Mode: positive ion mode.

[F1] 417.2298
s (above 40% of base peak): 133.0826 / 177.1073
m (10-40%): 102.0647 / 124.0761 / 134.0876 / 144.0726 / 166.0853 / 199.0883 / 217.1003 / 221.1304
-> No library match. No formula scored well. Low-mass fragments fit 124.0761 C7H10NO+, 102.0647 C3H8N3O+. Eluted at 4.6 min.

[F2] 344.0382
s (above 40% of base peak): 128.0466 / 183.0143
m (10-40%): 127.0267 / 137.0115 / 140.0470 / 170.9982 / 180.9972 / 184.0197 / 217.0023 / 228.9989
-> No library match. No formula scored well. Eluted at 4.6 min.

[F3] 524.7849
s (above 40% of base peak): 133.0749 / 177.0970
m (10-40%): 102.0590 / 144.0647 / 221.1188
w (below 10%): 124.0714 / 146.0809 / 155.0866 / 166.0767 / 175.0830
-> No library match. No formula scored well. Low-mass fragments fit 146.0809 C6H12NO3+, 144.0647 C6H10NO3+. Eluted at 5.0 min.

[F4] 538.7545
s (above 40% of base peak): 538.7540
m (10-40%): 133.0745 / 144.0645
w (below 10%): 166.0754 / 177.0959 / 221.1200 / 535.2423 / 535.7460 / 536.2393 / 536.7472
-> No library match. No formula scored well. Low-mass fragments fit 144.0645 C6H10NO3+. Eluted at 5.0 min.

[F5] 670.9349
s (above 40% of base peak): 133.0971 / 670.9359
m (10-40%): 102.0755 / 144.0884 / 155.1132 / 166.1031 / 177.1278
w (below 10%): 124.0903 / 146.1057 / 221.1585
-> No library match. No formula scored well. Eluted at 5.3 min.

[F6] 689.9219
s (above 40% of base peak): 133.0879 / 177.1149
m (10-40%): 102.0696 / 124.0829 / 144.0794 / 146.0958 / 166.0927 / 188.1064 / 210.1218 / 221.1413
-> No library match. No formula scored well. Low-mass fragments fit 146.0958 C10H12N+. Eluted at 5.4 min.

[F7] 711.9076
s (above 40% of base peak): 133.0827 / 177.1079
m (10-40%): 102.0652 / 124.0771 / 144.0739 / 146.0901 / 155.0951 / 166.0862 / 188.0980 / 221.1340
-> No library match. No formula scored well. Low-mass fragments fit 102.0652 C3H8N3O+. Eluted at 5.4 min.

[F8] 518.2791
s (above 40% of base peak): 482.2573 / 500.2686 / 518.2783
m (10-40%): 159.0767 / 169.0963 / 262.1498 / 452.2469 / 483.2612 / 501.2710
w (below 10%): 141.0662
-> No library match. No formula scored well. Neutral losses: H2O to 500.2686, 2 H2O to 482.2573. Eluted at 5.4 min.

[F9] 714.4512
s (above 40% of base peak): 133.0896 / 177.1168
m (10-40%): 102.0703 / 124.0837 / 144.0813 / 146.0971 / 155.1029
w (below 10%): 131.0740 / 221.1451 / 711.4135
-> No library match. No formula scored well. Low-mass fragments fit 146.0971 C10H12N+, 144.0813 C10H10N+. Eluted at 5.4 min.

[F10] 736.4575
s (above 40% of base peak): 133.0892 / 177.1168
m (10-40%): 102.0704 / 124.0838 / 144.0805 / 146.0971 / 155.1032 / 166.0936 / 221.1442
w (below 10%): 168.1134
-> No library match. No formula scored well. Low-mass fragments fit 146.0971 C10H12N+, 144.0805 C10H10N+. Eluted at 5.5 min.

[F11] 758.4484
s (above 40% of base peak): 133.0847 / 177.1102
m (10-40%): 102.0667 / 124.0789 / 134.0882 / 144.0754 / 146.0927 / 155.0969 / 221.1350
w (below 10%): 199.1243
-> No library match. No formula scored well. Low-mass fragments fit 144.0754 C5H10N3O2+. Eluted at 5.5 min.

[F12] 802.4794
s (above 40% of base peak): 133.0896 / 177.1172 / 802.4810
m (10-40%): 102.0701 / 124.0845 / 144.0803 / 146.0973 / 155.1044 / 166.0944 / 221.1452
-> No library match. No formula scored well. Low-mass fragments fit 144.0803 C10H10N+. Eluted at 5.6 min.

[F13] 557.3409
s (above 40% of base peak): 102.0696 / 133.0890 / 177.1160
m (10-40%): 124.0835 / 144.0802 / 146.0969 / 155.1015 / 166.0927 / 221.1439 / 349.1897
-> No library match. No formula scored well. Low-mass fragments fit 146.0969 C10H12N+, 144.0802 C10H10N+. Eluted at 5.6 min.

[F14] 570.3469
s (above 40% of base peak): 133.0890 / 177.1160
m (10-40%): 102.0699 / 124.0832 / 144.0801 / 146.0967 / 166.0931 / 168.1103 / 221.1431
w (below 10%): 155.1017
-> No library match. No formula scored well. Low-mass fragments fit 146.0967 C10H12N+, 144.0801 C10H10N+. Eluted at 5.7 min.

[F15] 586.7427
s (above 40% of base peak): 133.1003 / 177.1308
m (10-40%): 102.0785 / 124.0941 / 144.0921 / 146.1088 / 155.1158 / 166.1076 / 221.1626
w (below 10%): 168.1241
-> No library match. No formula scored well. Low-mass fragments fit 133.1003 C10H13+. Eluted at 5.7 min.

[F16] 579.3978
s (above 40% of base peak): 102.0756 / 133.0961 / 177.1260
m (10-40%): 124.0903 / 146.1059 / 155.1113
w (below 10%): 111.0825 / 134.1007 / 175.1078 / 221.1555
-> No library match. No formula scored well. Low-mass fragments fit 133.0961 C5H13N2O2+. Eluted at 5.7 min.

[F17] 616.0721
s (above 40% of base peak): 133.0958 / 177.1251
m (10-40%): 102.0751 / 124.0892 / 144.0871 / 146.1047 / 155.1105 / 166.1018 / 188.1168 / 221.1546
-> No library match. No formula scored well. Low-mass fragments fit 133.0958 C5H13N2O2+. Eluted at 5.8 min.

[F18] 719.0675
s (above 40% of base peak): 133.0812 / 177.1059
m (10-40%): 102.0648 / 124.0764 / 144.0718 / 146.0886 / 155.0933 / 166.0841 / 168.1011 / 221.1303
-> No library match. No formula scored well. Low-mass fragments fit 124.0764 C7H10NO+, 102.0648 C3H8N3O+. Eluted at 6.0 min.

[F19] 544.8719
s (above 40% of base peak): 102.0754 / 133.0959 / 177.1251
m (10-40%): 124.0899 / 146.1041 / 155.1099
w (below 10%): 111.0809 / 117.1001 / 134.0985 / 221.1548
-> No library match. No formula scored well. Low-mass fragments fit 133.0959 C5H13N2O2+, 111.0809 C7H11O+. Eluted at 6.0 min.

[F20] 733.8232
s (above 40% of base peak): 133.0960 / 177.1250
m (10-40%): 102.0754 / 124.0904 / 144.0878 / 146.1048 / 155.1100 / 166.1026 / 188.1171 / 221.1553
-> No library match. No formula scored well. Low-mass fragments fit 133.0960 C5H13N2O2+. Eluted at 6.0 min.

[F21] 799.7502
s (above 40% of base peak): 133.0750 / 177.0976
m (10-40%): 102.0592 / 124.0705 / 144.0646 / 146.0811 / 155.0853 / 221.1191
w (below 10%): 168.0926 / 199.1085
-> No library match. No formula scored well. Low-mass fragments fit 155.0853 C12H11+, 146.0811 C6H12NO3+, 144.0646 C6H10NO3+. Eluted at 6.1 min.

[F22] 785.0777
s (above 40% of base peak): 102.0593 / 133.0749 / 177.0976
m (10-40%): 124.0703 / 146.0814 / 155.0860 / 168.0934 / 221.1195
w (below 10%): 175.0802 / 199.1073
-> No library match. No formula scored well. Low-mass fragments fit 155.0860 C12H11+, 146.0814 C6H12NO3+. Eluted at 6.1 min.

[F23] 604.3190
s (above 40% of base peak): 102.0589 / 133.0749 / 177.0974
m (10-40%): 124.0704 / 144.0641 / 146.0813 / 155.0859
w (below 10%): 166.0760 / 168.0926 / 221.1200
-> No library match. No formula scored well. Low-mass fragments fit 155.0859 C12H11+, 146.0813 C6H12NO3+. Eluted at 6.1 min.

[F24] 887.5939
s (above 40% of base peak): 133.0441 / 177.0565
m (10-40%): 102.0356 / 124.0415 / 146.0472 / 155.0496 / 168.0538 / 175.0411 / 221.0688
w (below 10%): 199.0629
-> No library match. No formula scored well. Eluted at 6.2 min.

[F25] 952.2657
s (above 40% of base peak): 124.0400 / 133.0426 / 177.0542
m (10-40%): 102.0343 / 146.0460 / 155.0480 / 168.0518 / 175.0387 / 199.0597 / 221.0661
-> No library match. No formula scored well. Low-mass fragments fit 124.0400 C6H6NO2+, 102.0343 C7H4N+. Eluted at 6.6 min.

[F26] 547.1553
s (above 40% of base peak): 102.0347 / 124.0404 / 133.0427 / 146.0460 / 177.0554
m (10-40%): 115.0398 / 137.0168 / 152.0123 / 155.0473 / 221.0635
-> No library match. No formula scored well. Low-mass fragments fit 102.0347 C7H4N+. Eluted at 6.8 min.

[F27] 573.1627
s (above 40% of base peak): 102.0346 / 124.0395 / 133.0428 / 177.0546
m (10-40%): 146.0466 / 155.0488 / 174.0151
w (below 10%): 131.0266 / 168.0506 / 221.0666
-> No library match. No formula scored well. Low-mass fragments fit 124.0395 C6H6NO2+, 102.0346 C7H4N+. Eluted at 6.8 min.

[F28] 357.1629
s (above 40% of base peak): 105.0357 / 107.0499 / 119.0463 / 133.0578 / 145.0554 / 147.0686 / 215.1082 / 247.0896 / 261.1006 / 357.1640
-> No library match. No formula scored well. Low-mass fragments fit 107.0499 C7H7O+. Eluted at 6.8 min.

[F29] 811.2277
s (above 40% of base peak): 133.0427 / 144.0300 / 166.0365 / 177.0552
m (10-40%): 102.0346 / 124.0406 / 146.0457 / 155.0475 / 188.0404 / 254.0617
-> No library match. No formula scored well. Low-mass fragments fit 102.0346 C7H4N+. Eluted at 6.8 min.

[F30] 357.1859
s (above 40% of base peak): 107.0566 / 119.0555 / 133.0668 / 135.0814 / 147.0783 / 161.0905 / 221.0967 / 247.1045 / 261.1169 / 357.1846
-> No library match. No formula scored well. Low-mass fragments fit 161.0905 C6H13N2O3+. Eluted at 6.8 min.

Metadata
Source: Homo sapiens
MS platform: maXis
Preparation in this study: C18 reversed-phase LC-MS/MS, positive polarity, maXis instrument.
Clinical group: inflammatory bowel disease
Material: stool
Method: C18 LC-MS/MS, positive mode, maXis
Title: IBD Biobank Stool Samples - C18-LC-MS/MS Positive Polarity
Keywords: Human, IBD, Stool
